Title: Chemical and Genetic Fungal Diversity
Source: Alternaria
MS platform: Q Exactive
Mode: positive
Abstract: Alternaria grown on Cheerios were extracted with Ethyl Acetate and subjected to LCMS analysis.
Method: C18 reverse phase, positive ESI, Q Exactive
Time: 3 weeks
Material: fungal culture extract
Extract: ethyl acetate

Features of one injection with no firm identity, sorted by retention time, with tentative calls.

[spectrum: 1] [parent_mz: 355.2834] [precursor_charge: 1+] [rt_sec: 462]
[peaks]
	(67.0542 : 58) <C5H7+>
	(81.0698 : 100) <C6H9+>
	(95.0854 : 93) <C7H11+>
	(109.1010 : 70) <C8H13+>
	(123.1166 : 47) <C9H15+>
	(245.2260 : 72) <C18H29+>
	(263.2365 : 96) <C18H31O+ loss of C3H8O3>
	(315.2310 : 67)
	(337.2719 : 52) <C21H37O3+ loss of H2O>
	(355.2812 : 46) <precursor>
$$$$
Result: C21H39O4+; most likely C21H38O4 as [M+H]+. No structure assigned.

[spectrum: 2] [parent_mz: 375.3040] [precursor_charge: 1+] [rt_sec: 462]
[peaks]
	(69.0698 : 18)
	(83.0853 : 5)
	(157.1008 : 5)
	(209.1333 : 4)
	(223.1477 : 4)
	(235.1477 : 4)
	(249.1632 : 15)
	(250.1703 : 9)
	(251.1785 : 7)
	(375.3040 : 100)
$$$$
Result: Ranked ion formulas (unconfirmed): C28H39+ (80% of fragment height). If C28H39+: fragments: 251.1785 C19H23+, 249.1632 C19H21+, 235.1477 C18H19+, 223.1477 C17H19+, 157.1008 C12H13+, 83.0853 C6H11+, 69.0698 C5H9+. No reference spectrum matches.

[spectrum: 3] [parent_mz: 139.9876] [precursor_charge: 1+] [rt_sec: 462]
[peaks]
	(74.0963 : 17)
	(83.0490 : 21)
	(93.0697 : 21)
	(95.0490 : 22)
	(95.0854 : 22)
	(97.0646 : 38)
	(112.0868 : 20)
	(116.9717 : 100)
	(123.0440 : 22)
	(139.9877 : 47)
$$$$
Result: Formula: undetermined. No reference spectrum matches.

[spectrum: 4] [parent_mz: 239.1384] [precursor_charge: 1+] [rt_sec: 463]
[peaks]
	(109.0646 : 4)
	(125.0231 : 4)
	(137.0595 : 11) <C8H9O2+>
	(142.0496 : 4) <C6H8NO3+ loss of C6H11N>
	(153.0907 : 10) <C9H13O2+ loss of C3H6N2O>
	(181.0856 : 6) <C10H13O3+ loss of C2H6N2>
	(197.0805 : 36)
	(198.0857 : 8)
	(198.1120 : 100) <C10H16NO3+ loss of C2H3N>
	(199.1151 : 5)
$$$$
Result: Ion formula probably C12H19N2O3+.

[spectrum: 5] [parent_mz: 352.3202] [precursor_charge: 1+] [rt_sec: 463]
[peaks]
	(67.0542 : 40) <C5H7+>
	(69.0698 : 21) <C5H9+>
	(81.0697 : 77) <C6H9+>
	(83.0854 : 24) <C6H11+>
	(95.0854 : 76) <C7H11+>
	(97.1010 : 17) <C7H13+>
	(109.1010 : 49) <C8H13+>
	(123.1166 : 29) <C9H15+>
	(335.2938 : 100) <C22H39O2+ loss of NH3>
	(352.3200 : 30) <precursor>
$$$$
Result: A weak lead: FA 22:3, C22H38O2, [M+NH4]+.

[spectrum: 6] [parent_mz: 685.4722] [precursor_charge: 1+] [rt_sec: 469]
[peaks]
	(86.0962 : 17) <C5H12N+>
	(100.1119 : 38) <C6H14N+>
	(186.1486 : 10) <C10H20NO2+>
	(196.1329 : 49) <C11H18NO2+>
	(200.1642 : 19) <C11H22NO2+>
	(210.1484 : 100) <C12H20NO2+>
	(214.1433 : 26) <C11H20NO3+>
	(228.1589 : 51) <C12H22NO3+>
	(328.2110 : 16) <C17H30NO5+>
	(668.4461 : 15) <C35H62N3O9+ loss of NH3>
$$$$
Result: C35H65N4O9+; most likely C35H61N3O9 as [M+NH4]+. No structure assigned.
Ranked candidates for C35H61N3O9 [M+NH4]+: 10% Enniatin A1, CCC(C)C1C(=O)OC(C(C)C)C(=O)N(C)C(C(C)CC)C(=O)OC(C(C)C)C(=O)N(C)C(C(C)C)C(=O)OC(C(C)C)C(=O)N1C; 3% CCC(C)C1C(=O)OC(C(C)C)C(=O)N(C)C(CC(C)C)C(=O)OC(C(C)C)C(=O)N(C)C(C(C)C)C(=O)OC(C(C)C)C(=O)N1C; 87% not listed

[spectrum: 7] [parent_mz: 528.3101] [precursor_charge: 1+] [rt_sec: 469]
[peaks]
	(107.0490 : 77) <C7H7O+>
	(119.0854 : 31) <C9H11+>
	(133.1010 : 100) <C10H13+>
	(147.1166 : 27) <C11H15+>
	(173.1322 : 28) <C13H17+>
	(227.1790 : 23) <C17H23+>
	(229.1946 : 28) <C17H25+>
	(255.1739 : 42) <C18H23O+>
	(422.2681 : 63) <C27H36NO3+>
	(528.3097 : 59) <precursor>
$$$$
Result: C34H42NO4+; most likely C34H41NO4 as [M+H]+. No structure assigned.

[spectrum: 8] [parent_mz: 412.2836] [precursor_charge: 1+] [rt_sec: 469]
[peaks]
	(69.0698 : 19) <C5H9+>
	(143.0852 : 9) <C11H11+>
	(170.1172 : 16) <C9H16NO2+>
	(182.1172 : 69) <C10H16NO2+>
	(196.0964 : 10) <C10H14NO3+>
	(213.1634 : 15) <C16H21+>
	(214.1069 : 100)
	(225.1633 : 11) <C17H21+>
	(394.2730 : 24) <C26H36NO2+ loss of H2O>
	(412.2831 : 59) <precursor>
$$$$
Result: Composition C26H38NO3+; not identified further. Likely class: Prenol lipids.

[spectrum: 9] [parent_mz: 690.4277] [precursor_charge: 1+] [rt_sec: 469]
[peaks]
	(210.1486 : 2) <C12H20NO2+>
	(218.1149 : 2) <C11H17NNaO2+>
	(232.1303 : 4) <C12H19NNaO2+>
	(336.1773 : 9)
	(350.1928 : 15)
	(368.2034 : 2)
	(463.2759 : 2) <C23H40N2NaO6+>
	(563.3289 : 6) <C28H48N2NaO8+>
	(577.3442 : 2) <C29H50N2NaO8+>
	(690.4271 : 100) <precursor>
$$$$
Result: C35H61N3NaO9+; most likely C35H61N3O9 as [M+Na]+. No structure assigned. Likely class: Peptidomimetics.
Ranked candidates for C35H61N3O9 [M+Na]+: 33% Enniatin A1, CCC(C)C1C(=O)OC(C(C)C)C(=O)N(C)C(C(C)CC)C(=O)OC(C(C)C)C(=O)N(C)C(C(C)C)C(=O)OC(C(C)C)C(=O)N1C; 8% CCC(C)C1OC(=O)C(C(C)C)N(C)C(=O)C(C(C)C)OC(=O)C(CC(C)C)N(C)C(=O)C(C(C)C)OC(=O)C(C(C)C)N(C)C1=O; 6% CCC(C)C1C(=O)OC(C(C)C)C(=O)N(C)C(CC(C)C)C(=O)OC(C(C)C)C(=O)N(C)C(C(C)C)C(=O)OC(C(C)C)C(=O)N1C; 5% Enniatin E, CCC(C)C1C(=O)OC(C(C)C)C(=O)N(C)C(C(C)C)C(=O)OC(C(C)C)C(=O)N(C)C(CC(C)C)C(=O)OC(C(C)C)C(=O)N1C; 48% not listed

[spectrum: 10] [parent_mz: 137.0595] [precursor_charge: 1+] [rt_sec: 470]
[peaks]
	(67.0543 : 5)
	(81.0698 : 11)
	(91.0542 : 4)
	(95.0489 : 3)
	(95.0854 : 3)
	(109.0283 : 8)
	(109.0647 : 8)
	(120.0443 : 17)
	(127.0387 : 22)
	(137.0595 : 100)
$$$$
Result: Composition C8H9O2+; not identified further.

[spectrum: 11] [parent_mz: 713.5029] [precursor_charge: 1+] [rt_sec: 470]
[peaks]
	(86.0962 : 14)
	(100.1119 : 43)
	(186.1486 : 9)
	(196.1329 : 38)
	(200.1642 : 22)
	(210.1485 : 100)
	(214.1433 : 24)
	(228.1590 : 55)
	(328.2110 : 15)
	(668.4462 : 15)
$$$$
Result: Neutral losses: C2H7N to 668.4462. By mass alone: 100.1119 C6H14N+, 86.0962 C5H12N+. Ranked ion formulas (unconfirmed): C37H69N4O9+ (89% of fragment height). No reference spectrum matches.

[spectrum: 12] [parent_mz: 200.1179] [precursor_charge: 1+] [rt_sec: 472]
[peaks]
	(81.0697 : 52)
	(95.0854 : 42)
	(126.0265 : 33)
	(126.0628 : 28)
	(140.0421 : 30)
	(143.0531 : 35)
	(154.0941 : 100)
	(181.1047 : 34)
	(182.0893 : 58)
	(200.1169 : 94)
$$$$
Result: Formula: undetermined. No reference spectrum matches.

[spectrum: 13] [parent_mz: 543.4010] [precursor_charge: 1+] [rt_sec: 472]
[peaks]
	(59.0606 : 1)
	(86.0963 : 1)
	(100.1120 : 1)
	(483.3797 : 20) <C30H52NaO3+ loss of C2H4O2>
	(484.3826 : 3)
	(543.4013 : 100) <precursor>
$$$$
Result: Ion formula probably C32H56NaO5+.

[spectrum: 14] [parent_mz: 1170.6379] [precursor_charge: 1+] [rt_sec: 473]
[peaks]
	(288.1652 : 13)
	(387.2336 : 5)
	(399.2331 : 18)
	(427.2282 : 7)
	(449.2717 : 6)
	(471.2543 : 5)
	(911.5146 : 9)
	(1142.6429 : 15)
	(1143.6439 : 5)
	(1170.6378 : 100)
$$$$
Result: Neutral losses: CO to 1142.6429. Formula: undetermined. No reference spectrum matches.

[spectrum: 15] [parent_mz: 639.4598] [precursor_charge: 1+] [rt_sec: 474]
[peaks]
	(81.0697 : 9) <C6H9+>
	(95.0854 : 10) <C7H11+>
	(107.0854 : 9) <C8H11+>
	(109.1010 : 16) <C8H13+>
	(121.1010 : 7) <C9H13+>
	(123.1166 : 7) <C9H15+>
	(135.1166 : 11) <C10H15+>
	(137.0595 : 100) <C8H9O2+>
	(149.1322 : 9) <C11H17+>
	(197.0805 : 46) <C10H13O4+>
$$$$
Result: Ion formula probably C38H64NaO6+. This ion alone may not settle the call.

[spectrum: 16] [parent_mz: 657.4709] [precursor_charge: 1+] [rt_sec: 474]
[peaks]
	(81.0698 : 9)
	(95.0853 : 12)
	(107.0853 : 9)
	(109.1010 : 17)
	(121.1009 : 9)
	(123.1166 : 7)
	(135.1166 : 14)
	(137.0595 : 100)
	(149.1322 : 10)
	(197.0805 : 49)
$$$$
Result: Ranked ion formulas (unconfirmed): C40H65O7+ (97% of fragment height). The first would be C40H64O7 as [M+H]+. If C40H65O7+: main product ions: 197.0805 C10H13O4+, 149.1322 C11H17+, 137.0595 C8H9O2+, 135.1166 C10H15+, 123.1166 C9H15+, 121.1009 C9H13+, 109.1010 C8H13+, 107.0853 C8H11+, 95.0853 C7H11+, 81.0698 C6H9+. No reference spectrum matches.

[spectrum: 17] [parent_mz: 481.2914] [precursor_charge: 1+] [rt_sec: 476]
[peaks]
	(355.2232 : 32) <C21H32NaO3+>
	(356.2266 : 4)
	(396.2495 : 2)
	(481.2910 : 100) <precursor>
$$$$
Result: C28H42NaO5+; most likely C28H42O5 as [M+Na]+. No structure assigned. Likely class: Prenol lipids.
Ranked candidates for C28H42O5 [M+Na]+: 30% Chaxine B, CC(C)C(C)C=CC(C)C1CCC2C(=CC(=O)OC3(C)CCC(O)CC3=O)C(=O)CCC21C; 5% CC(C)C(C)C=CC(C)C1CCC2C(=CC(=O)OC3CCC(C)(O)C(=O)C3)C(=O)CCC21C; 65% not listed

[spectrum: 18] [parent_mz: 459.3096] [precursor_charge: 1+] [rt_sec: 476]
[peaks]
	(69.0698 : 43) <C5H9+>
	(83.0854 : 16) <C6H11+>
	(93.0697 : 13) <C7H9+>
	(95.0854 : 18) <C7H11+>
	(107.0853 : 16) <C8H11+>
	(121.1009 : 13) <C9H13+>
	(149.1322 : 46) <C11H17+>
	(191.1063 : 19) <C12H15O2+>
	(315.2310 : 100) <C21H31O2+>
	(316.2344 : 14)
$$$$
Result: Tentatively Chaxine B, CC(C)C(C)C=CC(C)C1CCC2C(=CC(=O)OC3(C)CCC(O)CC3=O)C(=O)CCC21C or a related isomer (C28H42O5, [M+H]+).
Ranked candidates for C28H42O5 [M+H]+: 41% Chaxine B, CC(C)C(C)C=CC(C)C1CCC2C(=CC(=O)OC3(C)CCC(O)CC3=O)C(=O)CCC21C; 16% CC(C)C(C)C=CC(C)C1CCC2C(=CC(=O)OC3CCC(C)(O)C(=O)C3)C(=O)CCC21C; 43% not listed

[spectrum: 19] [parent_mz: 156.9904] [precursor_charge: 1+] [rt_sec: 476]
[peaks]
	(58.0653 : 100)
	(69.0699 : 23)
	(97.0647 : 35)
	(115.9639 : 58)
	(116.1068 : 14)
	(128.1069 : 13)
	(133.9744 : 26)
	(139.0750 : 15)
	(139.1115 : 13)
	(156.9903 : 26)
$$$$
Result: Formula: undetermined. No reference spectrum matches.

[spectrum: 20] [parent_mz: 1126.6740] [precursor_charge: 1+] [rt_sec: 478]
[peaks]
	(86.0962 : 63) <C5H12N+>
	(100.1119 : 34) <C6H14N+>
	(128.1067 : 86) <C7H14NO+>
	(156.1016 : 95) <C8H14NO2+>
	(166.0859 : 100) <C9H12NO2+>
	(224.1640 : 23) <C13H22NO2+>
	(257.1491 : 12) <C12H21N2O4+>
	(298.2118 : 49) <C15H28N3O3+>
	(384.2483 : 42) <C19H34N3O5+>
	(606.3844 : 14)
$$$$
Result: Tentatively SDZ 90-215, CCC(C)C1C(=O)N(C)C(C(C)CC)C(=O)NCC(=O)N(C)C(C(C)C)C(=O)NC(Cc2ccc(OC)cc2)C(=O)OC(C)C(=O)N2CCCCC2C(=O)N(C)C(C(C)C)C(=O)NC(C(C)C)C(=O)N(C)C(CC(=O)O)C(=O)N1C or a related isomer (C57H91N9O14, [M+H]+).
Ranked candidates for C57H91N9O14 [M+H]+: 39% SDZ 90-215, CCC(C)C1C(=O)N(C)C(C(C)CC)C(=O)NCC(=O)N(C)C(C(C)C)C(=O)NC(Cc2ccc(OC)cc2)C(=O)OC(C)C(=O)N2CCCCC2C(=O)N(C)C(C(C)C)C(=O)NC(C(C)C)C(=O)N(C)C(CC(=O)O)C(=O)N1C; 61% not listed

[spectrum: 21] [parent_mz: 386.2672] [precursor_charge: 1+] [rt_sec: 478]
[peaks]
	(109.0647 : 46) <C7H9O+>
	(153.0543 : 12) <C8H9O3+>
	(170.1172 : 49) <C9H16NO2+>
	(173.1322 : 31) <C13H17+>
	(181.0492 : 81)
	(191.1793 : 17) <C14H23+>
	(196.1329 : 27) <C11H18NO2+>
	(214.1070 : 100)
	(368.2576 : 54) <C24H34NO2+ loss of H2O>
	(386.2679 : 76) <precursor>
$$$$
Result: C24H36NO3+; most likely C24H35NO3 as [M+H]+. No structure assigned.

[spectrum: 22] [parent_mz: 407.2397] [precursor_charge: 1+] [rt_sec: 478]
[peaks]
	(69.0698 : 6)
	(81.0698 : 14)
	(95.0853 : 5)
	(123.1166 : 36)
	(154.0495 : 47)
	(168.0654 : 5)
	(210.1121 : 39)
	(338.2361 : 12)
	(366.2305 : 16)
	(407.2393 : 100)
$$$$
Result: By mass alone: 168.0654 C8H10NO3+, 154.0495 C7H8NO3+, 123.1166 C9H15+, 95.0853 C7H11+, 81.0698 C6H9+, 69.0698 C5H9+. Formula: undetermined. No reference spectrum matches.

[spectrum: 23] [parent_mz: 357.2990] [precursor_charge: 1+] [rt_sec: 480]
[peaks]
	(69.0699 : 54) <C5H9+>
	(95.0854 : 64) <C7H11+>
	(121.1010 : 67) <C9H13+>
	(135.1166 : 60) <C10H15+>
	(214.1070 : 53)
	(247.2416 : 70) <C18H31+>
	(265.2522 : 81) <C18H33O+ loss of C3H8O3>
	(315.2310 : 100)
	(316.2345 : 76)
	(339.2885 : 72) <C21H39O3+ loss of H2O>
$$$$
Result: Composition C21H41O4+; not identified further.

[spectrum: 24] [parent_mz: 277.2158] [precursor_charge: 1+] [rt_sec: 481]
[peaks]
	(57.0701 : 6) <C4H9+>
	(71.0854 : 6) <C5H11+>
	(81.0697 : 6) <C6H9+>
	(95.0854 : 7) <C7H11+>
	(97.0283 : 10) <C5H5O2+>
	(109.1010 : 6) <C8H13+>
	(123.0802 : 7) <C8H11O+>
	(140.0340 : 14)
	(154.0495 : 5)
	(277.2156 : 100) <precursor>
$$$$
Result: Composition C18H29O2+; not identified further.

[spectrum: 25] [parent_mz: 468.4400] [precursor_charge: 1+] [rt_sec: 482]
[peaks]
	(62.0602 : 22) <C2H8NO+>
	(85.0646 : 9) <C5H9O+>
	(102.0912 : 22) <C5H12NO+>
	(123.1166 : 6) <C9H15+>
	(311.2937 : 54) <C20H39O2+>
	(312.2971 : 6)
	(328.3202 : 12) <C20H42NO2+>
	(368.3513 : 78) <C23H46NO2+>
	(369.3545 : 11)
	(468.4400 : 100) <precursor>
$$$$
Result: Likely CCCCCCCCCCCCCCCCCC(=O)OCCN1C(C)(C)CC(O)CC1(C)C or a close isomer (C29H57NO3, [M+H]+). Likely class: Fatty Acyls.
Ranked candidates for C29H57NO3 [M+H]+: 71% CCCCCCCCCCCCCCCCCC(=O)OCCN1C(C)(C)CC(O)CC1(C)C; 29% not listed

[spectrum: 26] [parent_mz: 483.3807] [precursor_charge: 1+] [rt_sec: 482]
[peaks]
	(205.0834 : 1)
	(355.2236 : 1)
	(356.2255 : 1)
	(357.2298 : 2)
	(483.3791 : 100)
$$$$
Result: Ion formula probably C30H52NaO3+. A better scan would help confirm this.

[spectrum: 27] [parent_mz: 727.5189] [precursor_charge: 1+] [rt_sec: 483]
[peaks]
	(100.1119 : 33) <C6H14N+>
	(200.1642 : 17) <C11H22NO2+>
	(210.1484 : 100) <C12H20NO2+>
	(211.1517 : 8)
	(228.1589 : 45) <C12H22NO3+>
	(328.2109 : 14) <C17H30NO5+>
	(455.3104 : 4) <C24H43N2O6+>
	(555.3619 : 6) <C29H51N2O8+>
	(682.4608 : 12) <C36H64N3O9+ loss of C2H7N>
	(727.5204 : 5) <precursor>
$$$$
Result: Ion formula probably C38H71N4O9+.

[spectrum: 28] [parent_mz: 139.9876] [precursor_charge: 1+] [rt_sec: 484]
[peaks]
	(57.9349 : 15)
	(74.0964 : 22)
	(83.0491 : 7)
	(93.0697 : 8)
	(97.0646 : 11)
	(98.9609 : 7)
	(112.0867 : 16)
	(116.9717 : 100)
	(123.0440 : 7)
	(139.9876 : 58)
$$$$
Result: Reads as inorganic or metal-containing ion. A better scan would help confirm this.

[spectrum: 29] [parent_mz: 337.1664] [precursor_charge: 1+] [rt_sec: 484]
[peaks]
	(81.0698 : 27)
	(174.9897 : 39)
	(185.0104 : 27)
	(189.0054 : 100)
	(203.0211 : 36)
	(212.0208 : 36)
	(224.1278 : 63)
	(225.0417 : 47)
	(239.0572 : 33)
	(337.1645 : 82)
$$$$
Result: Reads as metal adduct ion.

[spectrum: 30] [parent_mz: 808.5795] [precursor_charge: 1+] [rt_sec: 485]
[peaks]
	(69.0699 : 7) <C5H9+>
	(81.0698 : 8) <C6H9+>
	(86.0963 : 41) <C5H12N+>
	(95.0854 : 9) <C7H11+>
	(146.9815 : 100) <C2H5NaO4P+>
	(603.5336 : 10)
	(625.5146 : 29)
	(626.5184 : 8)
	(749.5062 : 23) <C41H75NaO8P+ loss of C3H9N>
	(808.5807 : 27) <precursor>
$$$$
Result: C44H84NNaO8P+; most likely C44H84NO8P as [M+Na]+. No structure assigned.

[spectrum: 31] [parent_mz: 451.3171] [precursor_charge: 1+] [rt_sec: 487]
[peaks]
	(57.0701 : 5) <C4H9+>
	(71.0855 : 6) <C5H11+>
	(85.1011 : 4) <C6H13+>
	(89.0596 : 21)
	(133.0858 : 11)
	(150.0650 : 9)
	(239.1487 : 5)
	(324.2416 : 4) <C21H33NaO+•>
	(435.3670 : 7)
	(451.3171 : 100) <precursor>
$$$$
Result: C28H44NaO3+; most likely C28H44O3 as [M+Na]+. No structure assigned.

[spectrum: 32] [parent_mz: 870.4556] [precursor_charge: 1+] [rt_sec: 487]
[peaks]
	(107.0489 : 9) <C7H7O+>
	(133.0646 : 11) <C9H9O+>
	(135.0801 : 100) <C9H11O+>
	(173.0957 : 15) <C12H13O+>
	(191.1063 : 6) <C12H15O2+>
	(285.1479 : 18) <C18H21O3+>
	(325.1790 : 20) <C21H25O3+>
	(569.2881 : 8) <C36H41O6+>
	(609.3188 : 6) <C39H45O6+>
	(853.4278 : 7) <C54H61O9+ loss of NH3>
$$$$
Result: C54H64NO9+; most likely C54H60O9 as [M+NH4]+. No structure assigned.
Ranked candidates for C54H60O9 [M+NH4]+: 16% CC1(C)c2ccc(cc2)OCC(O)COc2ccc(cc2)C(C)(C)c2ccc(cc2)OCC(O)COc2ccc(cc2)C(C)(C)c2ccc(cc2)OCC(O)COc2ccc1cc2; 6% CC(C)(c1ccc(O)cc1)c1ccc(OCC(O)COc2ccc(C(C)(C)c3ccc(OCC(O)COc4ccc(C(C)(C)c5ccc(OCC6CO6)cc5)cc4)cc3)cc2)cc1 (in silico); 3% C=C(C)c1ccccc1OCC(O)COc1ccc(C(C)(C)c2ccc(OCC(O)COc3ccc(C(C)(C)c4ccc(OCC(O)COc5ccccc5)cc4)cc3)cc2)cc1 (in silico); 75% not listed

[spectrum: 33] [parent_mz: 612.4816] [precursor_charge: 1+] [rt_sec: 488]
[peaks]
	(81.0697 : 12) <C6H9+>
	(84.0807 : 5) <C5H10N+>
	(102.0912 : 30) <C5H12NO+>
	(123.1166 : 27) <C9H15+>
	(145.0492 : 9) <C6H9O4+>
	(311.2936 : 43) <C20H39O2+>
	(312.2971 : 5)
	(368.3512 : 100) <C23H46NO2+>
	(369.3544 : 12)
	(612.4813 : 46) <precursor>
$$$$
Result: Ion formula probably C35H66NO7+.
Ranked candidates for C35H65NO7 [M+H]+: 20% CCCCCCCCCCCCCCCCCC(=O)OCCN1C(C)(C)CC(OC(=O)CCC(=O)OCCO)CC1(C)C (in silico); 80% not listed

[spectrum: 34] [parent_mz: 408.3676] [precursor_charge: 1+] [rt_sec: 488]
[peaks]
	(57.0701 : 32) <C4H9+>
	(69.0698 : 40) <C5H9+>
	(71.0491 : 50) <C4H7O+>
	(71.0855 : 30) <C5H11+>
	(89.0595 : 100)
	(95.0853 : 25) <C7H11+>
	(133.0857 : 40)
	(154.0496 : 28)
	(195.1224 : 45) <C8H19O5+>
	(391.3405 : 36) <C22H47O5+ loss of NH3>
$$$$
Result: Tentatively 2-[2-[2-(2-tetradecoxyethoxy)ethoxy]ethoxy]ethanol, CCCCCCCCCCCCCCOCCOCCOCCOCCO or a related isomer (C22H46O5, [M+NH4]+). Likely class: Organooxygen compounds. A better scan would help confirm this.
Ranked candidates for C22H46O5 [M+NH4]+: 63% 2-[2-[2-(2-tetradecoxyethoxy)ethoxy]ethoxy]ethanol, CCCCCCCCCCCCCCOCCOCCOCCOCCO; 37% not listed
